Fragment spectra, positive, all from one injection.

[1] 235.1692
57.0342 | 222 (C3H5O+)
57.0705 | 189 (C4H9+)
119.0859 | 96 (C9H11+)
121.1014 | 462 (C9H13+)
133.1010 | 128 (C10H13+)
147.1168 | 94 (C11H15+ loss of C4H8O2)
179.1431 | 568 (C12H19O+ loss of C3H4O)
189.1634 | 210 (C14H21+ loss of CH2O2)
217.1585 | 190 (C15H21O+ loss of H2O)
235.1693 | 1000 (C15H23O2+ (precursor))
Call: C15H23O2+; most likely C15H22O2 as [M+H]+. No structure assigned. Retention 8.9 min.

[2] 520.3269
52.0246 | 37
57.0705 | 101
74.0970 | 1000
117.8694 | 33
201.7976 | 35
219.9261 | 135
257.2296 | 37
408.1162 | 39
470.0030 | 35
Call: Tentative formulas, best first: C29H46NO7+ 0.51. Under C29H46NO7+: main product ions: 74.0970 C4H12N+, 57.0705 C4H9+. Retention 8.8 min.

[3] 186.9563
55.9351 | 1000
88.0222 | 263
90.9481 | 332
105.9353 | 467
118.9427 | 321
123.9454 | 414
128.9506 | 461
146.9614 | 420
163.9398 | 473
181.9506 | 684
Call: Likely inorganic or metal-containing ion. Retention 8.8 min.

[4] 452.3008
57.0705 | 104 (C4H9+)
74.0970 | 1000 (C4H12N+)
98.9718 | 21
143.1489 | 26
217.9767 | 67
218.0029 | 105
238.7887 | 24
338.4047 | 23
383.7290 | 23
Call: Ion formula probably C25H42NO6+. Retention 8.8 min.

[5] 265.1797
145.1011 | 493 (C11H13+)
159.1169 | 481 (C12H15+)
163.1116 | 120 (C11H15O+)
191.1066 | 321 (C12H15O2+ loss of C4H10O)
201.1635 | 492 (C15H21+ loss of CH2O2 + H2O)
205.1222 | 160 (C13H17O2+ loss of C3H8O)
219.1738 | 157
221.0850 | 129
247.1692 | 1000 (C16H23O2+ loss of H2O)
265.1816 | 239 (C16H25O3+ (precursor))
Call: C16H25O3+; most likely C16H24O3 as [M+H]+. No structure assigned. Retention 8.9 min.

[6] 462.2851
57.0707 | 120 (C4H9+)
73.9186 | 38
74.0970 | 1000 (C4H12N+)
193.8660 | 43
221.9934 | 146
269.2679 | 58
Call: C26H40NO6+; most likely C26H39NO6 as [M+H]+. No structure assigned. Retention 8.9 min.

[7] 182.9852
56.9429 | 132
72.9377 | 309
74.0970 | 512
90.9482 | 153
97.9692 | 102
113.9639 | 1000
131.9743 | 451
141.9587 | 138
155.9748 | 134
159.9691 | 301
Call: Likely inorganic or metal-containing ion. Retention 8.8 min.

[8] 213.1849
69.0705 | 293 (C5H9+)
81.0704 | 712 (C6H9+)
83.0862 | 244 (C6H11+)
93.0703 | 211 (C7H9+)
95.0860 | 1000 (C7H11+)
107.0859 | 259 (C8H11+)
121.1012 | 323
135.1168 | 223 (C10H15+ loss of C3H10O2)
149.9405 | 378
213.1844 | 728 (C13H25O2+ (precursor))
Call: C13H25O2+; most likely C13H24O2 as [M+H]+. No structure assigned. Retention 9.0 min.

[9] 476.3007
57.0706 | 98 (C4H9+)
63.9125 | 45
74.0970 | 1000 (C4H12N+)
95.9312 | 46
217.9857 | 233
218.0117 | 107
303.3227 | 47
304.8434 | 42
Call: Ion formula probably C27H42NO6+. A better scan would help confirm this. Retention 8.7 min.

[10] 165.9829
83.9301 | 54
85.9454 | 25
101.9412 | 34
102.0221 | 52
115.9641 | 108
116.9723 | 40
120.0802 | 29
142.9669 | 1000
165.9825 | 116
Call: Likely inorganic or metal-containing ion. Retention 9.0 min.

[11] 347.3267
57.0707 | 103 (C4H9+)
71.0498 | 49 (C4H7O+)
74.0970 | 1000 (C4H12N+)
105.0702 | 53 (C8H9+)
107.0862 | 53 (C8H11+)
119.0859 | 49 (C9H11+)
171.1174 | 63
222.1112 | 127
299.7704 | 50
301.1769 | 52
Call: Ion formula probably C19H43N2O3+. A better scan would help confirm this. Retention 8.7 min.

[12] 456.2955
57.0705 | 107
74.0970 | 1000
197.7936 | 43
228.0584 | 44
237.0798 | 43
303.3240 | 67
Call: Low-mass fragments fit 74.0970 C4H12N+, 57.0705 C4H9+. Tentative formulas, best first: C24H42NO7+ 0.53. Retention 8.9 min.

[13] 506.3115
51.8762 | 35
57.0705 | 109 (C4H9+)
74.0971 | 1000 (C4H12N+)
87.8318 | 34
99.4544 | 38
112.2255 | 34
113.2496 | 34
124.5249 | 35
218.1311 | 203 (C14H18O2+•)
281.3727 | 34
Call: Ion formula probably C28H44NO7+. Another ion of the same compound would help confirm this. Retention 8.9 min.

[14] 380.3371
57.0705 | 115 (C4H9+)
74.0970 | 1000 (C4H12N+)
80.9481 | 67
87.9962 | 50
90.0761 | 47
303.3311 | 71
Call: Ion formula probably C20H46NO5+. Retention 8.9 min.

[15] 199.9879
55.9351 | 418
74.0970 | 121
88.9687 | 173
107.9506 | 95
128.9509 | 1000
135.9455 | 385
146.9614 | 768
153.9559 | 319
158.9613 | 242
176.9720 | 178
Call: Likely inorganic or metal-containing ion. Retention 8.9 min.

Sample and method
Source given for the study: environmental samples
MS platform: Q Exactive
Setting: CTD cast seawater
Material: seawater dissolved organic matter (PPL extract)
Method: LC-MS/MS positive mode, Q Exactive
Project: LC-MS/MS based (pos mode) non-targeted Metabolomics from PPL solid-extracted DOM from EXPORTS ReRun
